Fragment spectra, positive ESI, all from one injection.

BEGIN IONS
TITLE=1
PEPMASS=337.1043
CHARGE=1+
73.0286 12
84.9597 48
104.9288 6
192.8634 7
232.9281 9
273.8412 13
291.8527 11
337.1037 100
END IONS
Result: Ion formula C18H18NaO5+; adduct and structure open. Another ion of the same compound would help confirm this. RT = 396 s

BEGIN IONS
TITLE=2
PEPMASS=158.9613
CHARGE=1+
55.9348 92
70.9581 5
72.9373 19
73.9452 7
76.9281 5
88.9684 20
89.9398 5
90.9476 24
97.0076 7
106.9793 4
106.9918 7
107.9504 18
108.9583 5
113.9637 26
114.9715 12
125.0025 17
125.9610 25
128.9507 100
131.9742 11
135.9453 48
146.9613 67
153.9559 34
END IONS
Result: Reads as inorganic or metal-containing ion. RT = 399 s

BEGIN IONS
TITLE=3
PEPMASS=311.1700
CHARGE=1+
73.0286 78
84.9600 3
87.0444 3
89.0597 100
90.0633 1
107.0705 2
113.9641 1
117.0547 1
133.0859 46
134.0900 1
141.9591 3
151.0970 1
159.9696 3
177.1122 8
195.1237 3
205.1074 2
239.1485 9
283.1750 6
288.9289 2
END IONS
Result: [M+H]+ of C13H26O8, probably O=COCCOCCOCCOCCOCCOCCO. RT = 400 s.
Candidates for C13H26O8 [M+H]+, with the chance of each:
  O=COCCOCCOCCOCCOCCOCCO (0.71)
  O=C(O)CCOCCOCCOCCOCCOCCO (0.03)
  other (0.26)
Fragment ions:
  73.0286 = C3H5O2+
  89.0597 = C4H9O2+ (piece *CCOCCO)
  177.1122 = C8H17O4+ (piece *CCOCCOCCOCCO)
  239.1485 = C10H23O6+ loss of C3H4O2
  283.1750 = C12H27O7+ loss of CO

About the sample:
Acquired on: Q Exactive
Study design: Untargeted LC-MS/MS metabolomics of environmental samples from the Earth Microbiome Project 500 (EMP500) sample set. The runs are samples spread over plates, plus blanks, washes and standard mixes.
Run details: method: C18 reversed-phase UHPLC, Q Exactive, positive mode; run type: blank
Dataset: EMP 500 Metabolomics
Repository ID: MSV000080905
